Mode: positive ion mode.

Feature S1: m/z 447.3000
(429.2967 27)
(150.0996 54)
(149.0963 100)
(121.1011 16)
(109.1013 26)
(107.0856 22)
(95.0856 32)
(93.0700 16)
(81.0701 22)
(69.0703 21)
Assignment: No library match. No confident formula. Small ions: 121.1011 C9H13+, 109.1013 C8H13+, 107.0856 C8H11+, 95.0856 C7H11+, 93.0700 C7H9+, 81.0701 C6H9+, 69.0703 C5H9+. Elutes at 305 s.

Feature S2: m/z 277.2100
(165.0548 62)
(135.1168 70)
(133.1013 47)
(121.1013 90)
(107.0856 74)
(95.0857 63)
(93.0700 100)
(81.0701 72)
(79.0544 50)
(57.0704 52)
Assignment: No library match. No confident formula. Small ions: 57.0704 C4H9+. Elutes at 306 s.

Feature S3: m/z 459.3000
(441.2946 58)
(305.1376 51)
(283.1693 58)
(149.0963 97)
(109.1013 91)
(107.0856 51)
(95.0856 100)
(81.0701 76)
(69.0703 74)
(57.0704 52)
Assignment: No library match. No confident formula. Small ions: 109.1013 C8H13+, 107.0856 C8H11+, 95.0856 C7H11+, 81.0701 C6H9+, 69.0703 C5H9+, 57.0704 C4H9+. Elutes at 306 s.

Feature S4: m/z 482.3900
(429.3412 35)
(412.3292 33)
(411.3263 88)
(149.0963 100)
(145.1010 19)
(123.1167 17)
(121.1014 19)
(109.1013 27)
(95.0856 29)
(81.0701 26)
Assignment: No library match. No confident formula. Small ions: 145.1010 C11H13+, 123.1167 C9H15+, 121.1014 C9H13+, 109.1013 C8H13+, 95.0856 C7H11+, 81.0701 C6H9+. Elutes at 309 s.

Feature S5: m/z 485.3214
(485.3240 90) <precursor>
(467.3252 20)
(152.0741 100)
(133.0859 15)
(121.1012 17) <C9H13+>
(109.1014 25) <C8H13+>
(95.0855 19) <C7H11+>
(89.0598 26)
(81.0701 23) <C6H9+>
(60.0449 34)
Assignment: Tentative composition C28H46NaO5+. Another ion of the same compound would help confirm this. Elutes at 309 s.

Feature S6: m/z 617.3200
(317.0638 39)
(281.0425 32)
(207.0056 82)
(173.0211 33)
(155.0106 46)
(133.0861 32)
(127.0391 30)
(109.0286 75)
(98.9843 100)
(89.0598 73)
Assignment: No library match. No confident formula. Small ions: 89.0598 C4H9O2+. Possible markers: 89.0598 (polyethylene glycol unit). Elutes at 310 s.

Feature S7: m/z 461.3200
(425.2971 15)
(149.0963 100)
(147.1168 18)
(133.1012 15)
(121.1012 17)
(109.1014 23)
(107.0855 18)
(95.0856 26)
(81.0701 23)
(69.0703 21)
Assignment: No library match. Ranked ion formulas (unconfirmed): C23H45N2O7+ (score 0.17, explains 92%); C27H45N2O2S+ (score 0.10, explains 96%). Precursor loses 2 H2O to 425.2971. Small ions: 147.1168 C11H15+, 133.1012 C10H13+, 121.1012 C9H13+, 109.1014 C8H13+, 107.0855 C8H11+, 95.0856 C7H11+, 81.0701 C6H9+, 69.0703 C5H9+. Elutes at 311 s.

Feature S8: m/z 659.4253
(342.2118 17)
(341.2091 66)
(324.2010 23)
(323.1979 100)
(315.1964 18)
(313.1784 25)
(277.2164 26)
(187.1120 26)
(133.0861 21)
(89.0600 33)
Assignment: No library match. Ranked ion formulas (unconfirmed): C35H64O9P+ (score 0.10, explains 100%). Small ions: 89.0600 C4H9O2+. Possible markers: 89.0600 (polyethylene glycol unit). Elutes at 312 s.

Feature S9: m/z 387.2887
(369.3165 100)
(369.2779 83) <C25H37O2+ (loss of H2O)>
(159.1170 61) <C12H15+>
(147.1169 70) <C11H15+>
(133.1014 56) <C10H13+>
(121.1012 46) <C9H13+>
(109.1012 66) <C8H13+>
(107.0856 52) <C8H11+>
(95.0856 83) <C7H11+>
(81.0701 62) <C6H9+>
Assignment: The ion is C25H39O3+. Likely class: Steroids and steroid derivatives. Elutes at 314 s.

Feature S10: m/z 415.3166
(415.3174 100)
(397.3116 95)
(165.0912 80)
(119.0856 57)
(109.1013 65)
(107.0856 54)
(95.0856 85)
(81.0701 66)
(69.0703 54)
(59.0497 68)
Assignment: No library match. No confident formula. Small ions: 119.0856 C9H11+, 109.1013 C8H13+, 107.0856 C8H11+, 95.0856 C7H11+, 81.0701 C6H9+, 69.0703 C5H9+, 59.0497 C3H7O+. Elutes at 315 s.

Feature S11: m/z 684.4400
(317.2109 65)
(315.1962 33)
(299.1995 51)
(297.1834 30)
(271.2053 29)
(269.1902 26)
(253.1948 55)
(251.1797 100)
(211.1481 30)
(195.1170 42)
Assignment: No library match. No confident formula. Elutes at 316 s.

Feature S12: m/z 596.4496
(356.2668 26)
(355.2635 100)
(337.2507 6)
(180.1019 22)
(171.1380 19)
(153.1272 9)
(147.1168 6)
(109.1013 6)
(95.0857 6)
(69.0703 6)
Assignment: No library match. No confident formula. Small ions: 147.1168 C11H15+, 109.1013 C8H13+, 95.0857 C7H11+, 69.0703 C5H9+. Elutes at 316 s.

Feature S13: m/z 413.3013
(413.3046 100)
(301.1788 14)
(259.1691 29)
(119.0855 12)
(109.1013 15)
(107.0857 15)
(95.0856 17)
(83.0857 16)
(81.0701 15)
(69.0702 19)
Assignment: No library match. Ranked ion formulas (unconfirmed): C22H41N2O5+ (score 0.75, explains 87%); C25H42NaO3+ (score 0.23, explains 100%). If right, neutral C22H40N2O5, [M+H]+. Assuming C22H41N2O5+: assigned ions: 119.0855 C9H11+, 109.1013 C8H13+, 107.0857 C8H11+, 95.0856 C7H11+, 83.0857 C6H11+, 81.0701 C6H9+, 69.0702 C5H9+. Elutes at 317 s.

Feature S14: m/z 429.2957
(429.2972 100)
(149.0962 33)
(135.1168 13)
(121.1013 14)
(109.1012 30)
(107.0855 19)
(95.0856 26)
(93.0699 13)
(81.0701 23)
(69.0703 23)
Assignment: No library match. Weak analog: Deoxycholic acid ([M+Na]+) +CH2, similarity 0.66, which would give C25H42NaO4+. Ranked ion formulas (unconfirmed): C22H41N2O6+ (score 0.24, explains 92%); C25H42NaO4+ (score 0.15, explains 96%). Small ions: 135.1168 C10H15+, 121.1013 C9H13+, 109.1012 C8H13+, 107.0855 C8H11+, 95.0856 C7H11+, 93.0699 C7H9+, 81.0701 C6H9+, 69.0703 C5H9+. Elutes at 317 s.

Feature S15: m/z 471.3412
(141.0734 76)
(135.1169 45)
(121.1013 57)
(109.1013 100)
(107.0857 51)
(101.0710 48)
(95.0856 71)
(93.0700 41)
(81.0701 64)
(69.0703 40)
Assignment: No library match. No confident formula. Small ions: 135.1169 C10H15+, 121.1013 C9H13+, 109.1013 C8H13+, 107.0857 C8H11+, 101.0710 C4H9N2O+, 95.0856 C7H11+, 93.0700 C7H9+, 81.0701 C6H9+, 69.0703 C5H9+. Elutes at 317 s.

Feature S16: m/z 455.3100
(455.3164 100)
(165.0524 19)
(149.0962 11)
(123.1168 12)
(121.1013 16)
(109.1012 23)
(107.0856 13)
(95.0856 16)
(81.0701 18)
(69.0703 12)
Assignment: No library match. No confident formula. Small ions: 123.1168 C9H15+, 121.1013 C9H13+, 109.1012 C8H13+, 107.0856 C8H11+, 95.0856 C7H11+, 81.0701 C6H9+, 69.0703 C5H9+. Elutes at 318 s.

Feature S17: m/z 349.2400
(349.2355 56) <precursor>
(253.1955 6) <C19H25+ (loss of C2H8O4)>
(150.0996 82)
(149.0963 100) <C10H13O+>
(121.1012 7) <C9H13+>
(109.1012 6) <C8H13+>
(107.0856 5) <C8H11+>
(95.0856 9) <C7H11+>
(81.0701 10) <C6H9+>
(69.0702 7) <C5H9+>
Assignment: Tentative composition C21H33O4+. Elutes at 319 s.

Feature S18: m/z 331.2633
(331.2626 21) <precursor>
(313.2150 37)
(254.1985 27)
(253.1950 100) <C19H25+ (loss of C3H10O2)>
(211.1483 12)
(121.1013 13) <C9H13+>
(109.1013 13) <C8H13+>
(95.0856 20) <C7H11+>
(91.0543 25) <C7H7+>
(81.0701 21) <C6H9+>
Assignment: Ion C22H35O2+, likely [M+H]+ of C22H34O2; structure open. Elutes at 320 s.

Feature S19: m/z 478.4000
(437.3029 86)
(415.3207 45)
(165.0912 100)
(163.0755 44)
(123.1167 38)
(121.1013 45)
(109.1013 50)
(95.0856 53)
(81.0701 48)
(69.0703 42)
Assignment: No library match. No confident formula. Small ions: 123.1167 C9H15+, 121.1013 C9H13+, 109.1013 C8H13+, 95.0856 C7H11+, 81.0701 C6H9+, 69.0703 C5H9+. Elutes at 322 s.

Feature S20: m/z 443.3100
(165.0912 71) <C10H13O2+>
(149.0963 100) <C10H13O+>
(123.1169 45) <C9H15+>
(121.1013 51) <C9H13+>
(109.1013 77) <C8H13+>
(107.0857 55) <C8H11+>
(95.0856 75) <C7H11+>
(81.0701 60) <C6H9+>
(69.0702 48) <C5H9+>
(57.0704 38) <C4H9+>
Assignment: Tentative composition C26H44NaO4+. Elutes at 322 s.
Candidates for C26H44O4 [M+Na]+, with the chance of each: Obeticholic acid, CCC1C(O)C2C3CCC(C(C)CCC(=O)O)C3(C)CCC2C2(C)CCC(O)CC12: 0.11 | CC(CCC(=O)O)C1CCC2C3CCC4CC(OCCO)CCC4(C)C3CCC12C: 0.04 | something else: 0.85

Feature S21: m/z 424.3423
(388.2924 12)
(372.2982 32)
(371.2947 100) <C25H39O2+ (loss of 2 H2O + NH3)>
(356.2669 11)
(339.2682 12) <C24H35O+ (loss of CH11NO3)>
(135.1168 14) <C10H15+>
(121.1013 12) <C9H13+>
(109.1012 12) <C8H13+>
(95.0856 13) <C7H11+>
(81.0701 13) <C6H9+>
Assignment: Likely Methyl Deoxycholate, COC(=O)CCC(C)C1CCC2C3CCC4CC(O)CCC4(C)C3CC(O)C12C or a close isomer (C25H42O4, [M+NH4]+). Elutes at 323 s.
Candidates for C25H42O4 [M+NH4]+, with the chance of each: Methyl Deoxycholate, COC(=O)CCC(C)C1CCC2C3CCC4CC(O)CCC4(C)C3CC(O)C12C: 0.38 | COC(=O)CCC(C)C1CCC2C3C(O)CC4CC(O)CCC4(C)C3CCC12C: 0.08 | COC(=O)CCC(C)C1CCC2C3CC(O)C4CC(O)CCC4(C)C3CCC12C: 0.04 | COC(=O)CCC(C)C1CCC2C3CCC4CC(O)CCC4(C)C3C(O)CC12C: 0.03 | something else: 0.47

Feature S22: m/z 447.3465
(429.3389 12) <C28H45O3+ (loss of H2O)>
(150.0996 11)
(149.0962 100) <C10H13O+>
(133.0860 11)
(109.1012 11) <C8H13+>
(107.0856 12) <C8H11+>
(95.0856 12) <C7H11+>
(89.0598 16)
(71.0858 14) <C5H11+>
(57.0704 15) <C4H9+>
Assignment: Tentative composition C28H47O4+. A better scan would help confirm this. Elutes at 324 s.
Candidates for C28H46O4 [M+H]+, with the chance of each: CC1=C(C)C(=O)C(CCC(C)CCCC(C)CCCC(C)CCCC(C)C(=O)O)=CC1=O: 0.07 | 13'-Carboxy-gamma-tocopherol, Cc1c(O)cc2c(c1C)OC(C)(CCCC(C)CCCC(C)CCCC(C)C(=O)O)CC2: 0.05 | something else: 0.88

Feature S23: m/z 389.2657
(389.2665 17) <precursor>
(372.2610 14)
(371.2562 45) <C24H35O3+ (loss of H2O)>
(205.1226 17) <C13H17O2+ (loss of C11H20O2)>
(191.1069 11) <C12H15O2+ (loss of C12H22O2)>
(177.0913 14) <C11H13O2+>
(165.0911 100) <C10H13O2+>
(149.0962 14) <C10H13O+>
(95.0857 11) <C7H11+>
(81.0701 14) <C6H9+>
Assignment: Ion C24H37O4+, likely [M+H]+ of C24H36O4; structure open. Likely class: Prenol lipids. Elutes at 325 s.
Candidates for C24H36O4 [M+H]+, with the chance of each: CC(=CCCC(C)CCCC1(C)CCc2c(C)c(O)c(C)c(C)c2O1)C(=O)O (in silico): 0.15 | something else: 0.85

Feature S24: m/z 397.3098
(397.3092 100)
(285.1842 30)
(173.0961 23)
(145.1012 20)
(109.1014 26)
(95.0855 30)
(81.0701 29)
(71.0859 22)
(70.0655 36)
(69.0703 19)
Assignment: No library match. No confident formula. Small ions: 145.1012 C11H13+, 109.1014 C8H13+, 95.0855 C7H11+, 81.0701 C6H9+, 71.0859 C5H11+, 70.0655 C4H8N+, 69.0703 C5H9+. Possible markers: 70.0655 (proline immonium). Elutes at 326 s.

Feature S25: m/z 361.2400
(329.2120 8) <C21H29O3+ (loss of CH4O)>
(321.2400 7)
(205.1226 12) <C13H17O2+ (loss of C9H16O2)>
(203.1071 10) <C13H15O2+ (loss of C9H18O2)>
(177.0911 8) <C11H13O2+ (loss of C11H20O2)>
(166.0945 10)
(165.0912 100) <C10H13O2+ (loss of C12H20O2)>
(137.0598 23) <C8H9O2+>
(109.1015 8) <C8H13+>
(95.0857 10) <C7H11+>
Assignment: Ion C22H33O4+, likely [M+H]+ of C22H32O4; structure open. Likely class: Benzopyrans. Elutes at 329 s.
Candidates for C22H32O4 [M+H]+, with the chance of each: COC(=O)CCC(C)=CCCC1(C)CCc2c(C)c(O)c(C)c(C)c2O1 (in silico): 0.19 | something else: 0.81

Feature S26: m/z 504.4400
(147.1168 44) <C11H15+>
(135.1168 57) <C10H15+>
(121.1012 61) <C9H13+>
(119.0856 47) <C9H11+>
(109.1012 87) <C8H13+>
(107.0856 79) <C8H11+>
(95.0856 79) <C7H11+>
(93.0700 76) <C7H9+>
(81.0701 100) <C6H9+>
(69.0702 46) <C5H9+>
Assignment: Ion C32H58NO3+, likely [M+NH4]+ of C32H54O3; structure open. Elutes at 329 s.

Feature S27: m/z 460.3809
(416.3244 29)
(415.3209 100) <C27H43O3+ (loss of C2H7N)>
(165.0912 62) <C10H13O2+>
(149.0962 35) <C10H13O+>
(121.1012 21) <C9H13+>
(109.1013 36) <C8H13+>
(107.0855 22) <C8H11+>
(95.0856 42) <C7H11+>
(81.0701 37) <C6H9+>
(69.0703 22) <C5H9+>
Assignment: Tentative composition C29H50NO3+. Elutes at 330 s.

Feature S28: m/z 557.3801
(557.3822 100) <precursor>
(414.2695 17)
(413.2667 66) <C24H38NaO4+ (loss of C8H16O2)>
(203.1759 6)
(109.1012 5) <C8H13+>
(101.0710 9)
(89.0599 7)
(87.0441 5) <C4H7O2+>
(59.0608 5)
(59.0496 8) <C3H7O+>
Assignment: [M+Na]+ of C32H54O6; a weak lead is CCCCCCCC(=O)OC1CCC2(C)C(C1)CC(O)C1C2CC(O)C2(C)C(C(C)CCC(=O)O)CCC12 or something close to it. Elutes at 332 s.
Candidates for C32H54O6 [M+Na]+, with the chance of each: CCCCCCCC(=O)OC1CCC2(C)C(C1)CC(O)C1C2CC(O)C2(C)C(C(C)CCC(=O)O)CCC12: 0.42 | CCCCCCOC(=O)CCCC(C)(C)c1cc(O)c(C(C)(C)CCCC(=O)OCCCCCC)cc1O: 0.05 | something else: 0.53

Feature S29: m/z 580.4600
(413.2657 100)
(358.2818 55)
(357.2775 61)
(171.1387 53) <C10H19O2+>
(153.1280 31) <C10H17O+>
(101.0710 51)
(95.0858 57) <C7H11+>
(89.0597 51)
(81.0701 63) <C6H9+>
(59.0497 57) <C3H7O+>
Assignment: Tentative composition C34H62NO6+. Elutes at 332 s.
Candidates for C34H58O6 [M+NH4]+, with the chance of each: CCCCCCCCCC(=O)OC1CCC2(C)C(C1)CC(O)C1C2CC(O)C2(C)C(C(C)CCC(=O)O)CCC12: 0.04 | CCC(C)C(=O)OC1CCC2(C)C(C1)CC(O)C1C2CCC2(C)C(C(C)CCC(=O)OC(C)(C)COC)CCC12: 0.04 | CCOC(C)OC(=O)CCC(C)C1CCC2C3C(O)CC4CC(OC(=O)C(C)(C)CC)CCC4(C)C3CCC12C: 0.03 | CC(CCC(=O)O)C1CCC2C3C(O)CC4CC(OC(=O)CCCCCCCCCO)CCC4(C)C3CCC12C (in silico): 0.03 | something else: 0.86

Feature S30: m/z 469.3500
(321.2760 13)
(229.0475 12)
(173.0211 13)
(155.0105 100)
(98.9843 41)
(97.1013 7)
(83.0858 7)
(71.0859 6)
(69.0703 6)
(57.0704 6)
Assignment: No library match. Ranked ion formulas (unconfirmed): C25H50NaO6+ (score 0.14, explains 97%). Small ions: 97.1013 C7H13+, 83.0858 C6H11+, 71.0859 C5H11+, 69.0703 C5H9+, 57.0704 C4H9+. Elutes at 333 s.

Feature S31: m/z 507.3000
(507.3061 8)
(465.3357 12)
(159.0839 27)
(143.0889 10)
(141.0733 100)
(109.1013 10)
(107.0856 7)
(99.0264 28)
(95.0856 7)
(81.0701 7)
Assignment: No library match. No confident formula. Small ions: 109.1013 C8H13+, 107.0856 C8H11+, 95.0856 C7H11+, 81.0701 C6H9+. Elutes at 335 s.

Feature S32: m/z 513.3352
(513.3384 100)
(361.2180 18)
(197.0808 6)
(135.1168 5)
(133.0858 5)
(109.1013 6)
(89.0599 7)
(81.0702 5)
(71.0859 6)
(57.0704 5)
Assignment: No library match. No confident formula. Small ions: 135.1168 C10H15+, 109.1013 C8H13+, 89.0599 C4H9O2+, 81.0702 C6H9+, 71.0859 C5H11+, 57.0704 C4H9+. Possible markers: 89.0599 (polyethylene glycol unit). Elutes at 337 s.

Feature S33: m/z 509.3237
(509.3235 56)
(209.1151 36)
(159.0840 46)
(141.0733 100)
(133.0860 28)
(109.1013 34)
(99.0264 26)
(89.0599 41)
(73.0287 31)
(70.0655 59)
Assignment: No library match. No confident formula. Small ions: 109.1013 C8H13+, 89.0599 C4H9O2+, 73.0287 C3H5O2+, 70.0655 C4H8N+. Possible markers: 89.0599 (polyethylene glycol unit), 70.0655 (proline immonium). Elutes at 339 s.

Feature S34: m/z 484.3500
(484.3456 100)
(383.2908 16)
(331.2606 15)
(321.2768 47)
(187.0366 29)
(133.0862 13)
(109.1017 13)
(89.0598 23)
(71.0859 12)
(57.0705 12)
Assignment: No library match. No confident formula. Small ions: 109.1017 C8H13+, 89.0598 C4H9O2+, 71.0859 C5H11+, 57.0705 C4H9+. Possible markers: 89.0598 (polyethylene glycol unit). Elutes at 339 s.

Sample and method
Organism: Rattus norvegicus
Instrument: Q Exactive
Study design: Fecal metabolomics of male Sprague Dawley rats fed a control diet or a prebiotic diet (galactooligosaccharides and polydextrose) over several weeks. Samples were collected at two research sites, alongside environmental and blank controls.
Sample metadata: material: feces
Dataset: ONR RatStudy
Tags: Sleep Deprivation
